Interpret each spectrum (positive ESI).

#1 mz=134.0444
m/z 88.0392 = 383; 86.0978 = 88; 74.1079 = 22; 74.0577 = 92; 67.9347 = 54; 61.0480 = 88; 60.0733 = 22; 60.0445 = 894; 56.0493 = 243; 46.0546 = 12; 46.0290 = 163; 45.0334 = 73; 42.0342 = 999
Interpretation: Likely Iminodiacetic acid, O=C(O)CNCC(=O)O (C4H7NO4, [M+H]+). Class: Carboxylic acids and derivatives. Retention 55 s.
Peaks: 88.0392 = C3H6NO2+ | 60.0445 = C2H6NO+ | 56.0493 = C3H6N+ | 46.0290 = CH4NO+ | 45.0334 = C2H5O+ | 42.0342 = C2H4N+
Candidates for C4H7NO4 [M+H]+, with the chance of each: 74% Iminodiacetic acid, O=C(O)CNCC(=O)O | 26% other

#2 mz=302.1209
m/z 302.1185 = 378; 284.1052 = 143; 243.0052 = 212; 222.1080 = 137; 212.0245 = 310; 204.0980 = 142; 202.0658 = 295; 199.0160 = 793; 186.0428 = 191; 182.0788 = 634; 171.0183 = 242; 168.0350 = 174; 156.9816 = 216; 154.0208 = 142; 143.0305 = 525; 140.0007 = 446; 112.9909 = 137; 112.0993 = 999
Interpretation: Tentative composition C11H21NNaO7+. Another ion of the same compound would help confirm this. Much of the strong signal is not assigned to this ion. Retention 77 s.

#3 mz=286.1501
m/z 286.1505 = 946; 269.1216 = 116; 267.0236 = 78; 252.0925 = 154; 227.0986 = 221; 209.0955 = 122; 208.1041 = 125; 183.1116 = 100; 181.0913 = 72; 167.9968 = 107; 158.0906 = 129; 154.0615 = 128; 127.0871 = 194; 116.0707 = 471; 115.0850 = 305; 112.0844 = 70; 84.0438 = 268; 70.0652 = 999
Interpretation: Ion C11H20N5O4+, likely [M+H]+ of C11H19N5O4; structure open. Class: Carboxylic acids and derivatives. Retention 83 s.
Peaks: 286.1505 = C11H20N5O4+ (precursor) | 208.1041 = C5H14N5O4+ | 183.1116 = C9H15N2O2+ | 154.0615 = C6H8N3O2+ | 127.0871 = C6H11N2O+ | 116.0707 = C5H10NO2+ | 84.0438 = C4H6NO+ | 70.0652 = C4H8N+
Candidates for C11H19N5O4 [M+H]+, with the chance of each: 16% NC(N)=NCCCC(NC(=O)C1CCC(=O)N1)C(=O)O | 84% other

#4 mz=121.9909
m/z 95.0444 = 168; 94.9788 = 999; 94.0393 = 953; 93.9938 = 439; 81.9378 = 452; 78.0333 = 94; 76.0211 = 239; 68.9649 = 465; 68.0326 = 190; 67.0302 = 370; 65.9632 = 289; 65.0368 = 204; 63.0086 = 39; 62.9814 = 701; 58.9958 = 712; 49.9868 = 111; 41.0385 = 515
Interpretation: Losses from the precursor: HCN to 94.9788. Retention 95 s.

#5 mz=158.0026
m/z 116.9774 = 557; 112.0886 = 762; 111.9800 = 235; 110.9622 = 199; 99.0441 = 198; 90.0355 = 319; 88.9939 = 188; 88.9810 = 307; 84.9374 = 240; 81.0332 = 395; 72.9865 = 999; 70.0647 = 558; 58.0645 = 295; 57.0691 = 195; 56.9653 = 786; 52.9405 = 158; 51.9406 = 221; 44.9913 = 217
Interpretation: Not annotated. Retention 95 s.

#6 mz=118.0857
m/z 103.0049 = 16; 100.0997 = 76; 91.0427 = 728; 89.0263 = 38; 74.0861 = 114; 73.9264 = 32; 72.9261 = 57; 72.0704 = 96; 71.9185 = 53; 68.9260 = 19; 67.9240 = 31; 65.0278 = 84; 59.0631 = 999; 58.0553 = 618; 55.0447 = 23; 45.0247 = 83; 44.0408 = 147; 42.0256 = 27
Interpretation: Ion formula C5H12NO2+; adduct and structure open. Much of the strong signal is not assigned to this ion. Retention 109 s.

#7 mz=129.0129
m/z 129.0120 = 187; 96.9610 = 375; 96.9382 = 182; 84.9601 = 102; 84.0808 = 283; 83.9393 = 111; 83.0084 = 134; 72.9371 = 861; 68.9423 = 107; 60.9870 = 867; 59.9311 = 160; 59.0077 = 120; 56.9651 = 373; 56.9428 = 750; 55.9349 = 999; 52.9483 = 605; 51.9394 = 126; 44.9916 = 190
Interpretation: Reads as inorganic or metal-containing ion. Retention 132 s.

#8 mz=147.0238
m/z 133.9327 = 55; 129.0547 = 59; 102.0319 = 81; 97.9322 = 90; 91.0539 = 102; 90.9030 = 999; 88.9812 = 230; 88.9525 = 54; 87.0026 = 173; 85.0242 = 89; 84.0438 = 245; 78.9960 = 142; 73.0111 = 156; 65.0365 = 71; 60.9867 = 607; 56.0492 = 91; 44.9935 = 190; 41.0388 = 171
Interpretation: Losses from the precursor: C2H4O2 to 87.0026. By mass alone: 56.0492 C3H6N+, 41.0388 C3H5+. Retention 134 s.

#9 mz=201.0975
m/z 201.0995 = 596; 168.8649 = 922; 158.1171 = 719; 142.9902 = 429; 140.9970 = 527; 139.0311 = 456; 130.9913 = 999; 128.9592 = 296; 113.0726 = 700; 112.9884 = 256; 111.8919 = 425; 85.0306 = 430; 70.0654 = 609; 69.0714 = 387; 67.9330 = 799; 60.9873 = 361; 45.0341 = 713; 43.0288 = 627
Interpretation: By mass alone: 70.0654 C4H8N+. Retention 145 s.

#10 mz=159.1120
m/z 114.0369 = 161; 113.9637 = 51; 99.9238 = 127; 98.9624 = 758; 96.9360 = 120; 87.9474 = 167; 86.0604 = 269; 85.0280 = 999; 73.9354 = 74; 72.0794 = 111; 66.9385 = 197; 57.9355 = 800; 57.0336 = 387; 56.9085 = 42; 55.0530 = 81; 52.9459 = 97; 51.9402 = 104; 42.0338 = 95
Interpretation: By mass alone: 86.0604 C4H8NO+, 85.0280 C4H5O2+, 57.0336 C3H5O+, 55.0530 C4H7+, 42.0338 C2H4N+. Retention 150 s.

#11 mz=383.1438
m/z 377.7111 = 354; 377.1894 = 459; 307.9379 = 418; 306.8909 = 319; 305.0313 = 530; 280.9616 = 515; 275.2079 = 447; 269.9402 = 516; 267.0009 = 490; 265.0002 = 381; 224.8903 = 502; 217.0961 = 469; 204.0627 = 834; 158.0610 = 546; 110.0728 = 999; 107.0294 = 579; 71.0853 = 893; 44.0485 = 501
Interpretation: By mass alone: 71.0853 C5H11+, 44.0485 C2H6N+. Tentative formulas, best first: C17H23N2O8+ 0.14. Retention 164 s.

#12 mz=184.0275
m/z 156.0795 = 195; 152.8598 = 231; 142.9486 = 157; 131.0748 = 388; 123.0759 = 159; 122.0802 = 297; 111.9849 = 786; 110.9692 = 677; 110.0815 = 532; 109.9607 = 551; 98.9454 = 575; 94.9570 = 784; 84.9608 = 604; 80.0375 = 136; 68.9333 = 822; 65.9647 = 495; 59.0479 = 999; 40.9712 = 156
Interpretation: By mass alone: 59.0479 C3H7O+. Retention 196 s.

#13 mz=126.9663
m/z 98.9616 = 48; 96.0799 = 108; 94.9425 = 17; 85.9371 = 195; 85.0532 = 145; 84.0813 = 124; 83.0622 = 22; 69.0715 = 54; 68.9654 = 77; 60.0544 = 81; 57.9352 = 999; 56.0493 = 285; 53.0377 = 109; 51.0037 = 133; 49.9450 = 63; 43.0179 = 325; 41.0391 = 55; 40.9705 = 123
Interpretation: Not annotated. Retention 199 s.

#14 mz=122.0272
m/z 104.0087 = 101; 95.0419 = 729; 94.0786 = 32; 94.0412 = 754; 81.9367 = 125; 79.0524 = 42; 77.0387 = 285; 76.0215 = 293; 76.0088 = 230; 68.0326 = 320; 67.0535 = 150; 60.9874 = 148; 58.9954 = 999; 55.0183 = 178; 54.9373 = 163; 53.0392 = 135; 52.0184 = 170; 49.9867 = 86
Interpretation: Tentatively Cysteine, NC(CS)C(=O)O (C3H7NO2S, [M+H]+). Retention 204 s.

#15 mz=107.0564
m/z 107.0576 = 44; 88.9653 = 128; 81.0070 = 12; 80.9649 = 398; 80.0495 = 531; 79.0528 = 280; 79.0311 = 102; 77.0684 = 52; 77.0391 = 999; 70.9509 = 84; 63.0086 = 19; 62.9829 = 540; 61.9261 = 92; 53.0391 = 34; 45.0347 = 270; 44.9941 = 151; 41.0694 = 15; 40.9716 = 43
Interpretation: Not annotated. Retention 208 s.

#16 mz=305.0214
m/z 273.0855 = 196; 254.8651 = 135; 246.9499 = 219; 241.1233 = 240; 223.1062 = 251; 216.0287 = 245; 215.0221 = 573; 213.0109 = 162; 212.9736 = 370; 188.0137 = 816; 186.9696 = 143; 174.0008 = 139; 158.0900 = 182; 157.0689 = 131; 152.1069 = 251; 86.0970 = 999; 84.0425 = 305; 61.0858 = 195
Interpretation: By mass alone: 86.0970 C5H12N+. Retention 234 s.

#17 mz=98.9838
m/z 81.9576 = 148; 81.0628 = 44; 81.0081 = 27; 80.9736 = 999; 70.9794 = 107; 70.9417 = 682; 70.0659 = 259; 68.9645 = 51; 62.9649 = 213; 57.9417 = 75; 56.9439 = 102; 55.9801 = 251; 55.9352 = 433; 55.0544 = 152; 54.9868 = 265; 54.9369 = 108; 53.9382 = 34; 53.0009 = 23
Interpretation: Reads as inorganic or metal-containing ion. Retention 255 s.

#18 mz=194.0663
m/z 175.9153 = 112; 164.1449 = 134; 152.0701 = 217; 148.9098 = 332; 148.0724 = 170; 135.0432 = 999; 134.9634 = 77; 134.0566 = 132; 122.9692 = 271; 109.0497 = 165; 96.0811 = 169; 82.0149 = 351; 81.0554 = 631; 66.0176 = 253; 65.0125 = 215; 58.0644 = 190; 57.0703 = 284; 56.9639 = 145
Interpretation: By mass alone: 58.0644 C3H8N+. Retention 277 s.

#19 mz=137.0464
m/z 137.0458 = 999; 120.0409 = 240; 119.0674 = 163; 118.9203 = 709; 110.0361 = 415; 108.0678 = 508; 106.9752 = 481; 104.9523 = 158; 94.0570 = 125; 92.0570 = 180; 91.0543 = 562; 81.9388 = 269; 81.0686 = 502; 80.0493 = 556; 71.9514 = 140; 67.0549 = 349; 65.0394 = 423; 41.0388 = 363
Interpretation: Ion formula C5H5N4O+; adduct and structure open. A better scan would help confirm this. Much of the strong signal is not assigned to this ion. Retention 282 s.

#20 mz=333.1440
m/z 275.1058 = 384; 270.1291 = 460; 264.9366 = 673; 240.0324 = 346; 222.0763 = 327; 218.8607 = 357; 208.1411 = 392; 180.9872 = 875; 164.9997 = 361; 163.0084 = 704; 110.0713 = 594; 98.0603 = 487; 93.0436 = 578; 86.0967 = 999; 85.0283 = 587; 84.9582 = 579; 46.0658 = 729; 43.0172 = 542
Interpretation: By mass alone: 86.0967 C5H12N+, 85.0283 C4H5O2+, 46.0658 C2H8N+, 43.0172 C2H3O+. Retention 288 s.

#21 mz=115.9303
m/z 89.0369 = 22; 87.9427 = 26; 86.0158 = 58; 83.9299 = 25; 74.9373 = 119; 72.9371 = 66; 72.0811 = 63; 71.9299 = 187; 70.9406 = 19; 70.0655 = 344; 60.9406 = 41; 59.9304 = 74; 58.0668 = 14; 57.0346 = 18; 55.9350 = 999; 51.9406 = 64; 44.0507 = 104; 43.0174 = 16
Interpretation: Reads as inorganic or metal-containing ion. Retention 304 s.

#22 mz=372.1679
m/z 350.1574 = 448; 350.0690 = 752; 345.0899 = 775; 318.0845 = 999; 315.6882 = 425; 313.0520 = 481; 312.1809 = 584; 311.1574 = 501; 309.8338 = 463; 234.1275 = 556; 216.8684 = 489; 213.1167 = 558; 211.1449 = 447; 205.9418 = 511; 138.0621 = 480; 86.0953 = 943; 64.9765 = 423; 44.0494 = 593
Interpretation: By mass alone: 86.0953 C5H12N+, 44.0494 C2H6N+. Retention 323 s.

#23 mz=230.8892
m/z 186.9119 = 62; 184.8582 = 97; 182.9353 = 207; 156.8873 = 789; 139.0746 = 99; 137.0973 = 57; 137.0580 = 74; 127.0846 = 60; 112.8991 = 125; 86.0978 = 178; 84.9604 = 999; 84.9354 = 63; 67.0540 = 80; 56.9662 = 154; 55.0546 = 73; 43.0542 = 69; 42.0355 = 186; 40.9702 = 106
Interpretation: Losses from the precursor: C2H2O3 to 156.8873. Retention 349 s.

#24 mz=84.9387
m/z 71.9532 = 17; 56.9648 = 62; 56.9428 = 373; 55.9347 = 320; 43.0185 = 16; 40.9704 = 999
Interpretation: Reads as inorganic or metal-containing ion. Retention 350 s.

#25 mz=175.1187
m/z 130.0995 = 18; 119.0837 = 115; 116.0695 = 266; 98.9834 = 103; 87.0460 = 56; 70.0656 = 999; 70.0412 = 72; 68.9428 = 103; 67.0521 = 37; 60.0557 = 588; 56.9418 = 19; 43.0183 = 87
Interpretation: Tentatively Arginine, NC(N)=NCCCC(N)C(=O)O or a related isomer (C6H14N4O2, [M+H]+). Class: Carboxylic acids and derivatives. Retention 361 s.
Peaks: 116.0695 = C5H10NO2+ | 70.0656 = C4H8N+ | 43.0183 = C2H3O+
Candidates for C6H14N4O2 [M+H]+, with the chance of each: 43% Arginine, NC(N)=NCCCC(N)C(=O)O | 57% other

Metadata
Sample origin: Homo sapiens
Acquired on: 6545 Q-TOF LC/MS
Study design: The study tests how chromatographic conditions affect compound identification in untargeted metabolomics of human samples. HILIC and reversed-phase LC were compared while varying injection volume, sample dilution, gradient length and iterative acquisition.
This injection: dose: 5 uL injection; method: reversed-phase LC
Data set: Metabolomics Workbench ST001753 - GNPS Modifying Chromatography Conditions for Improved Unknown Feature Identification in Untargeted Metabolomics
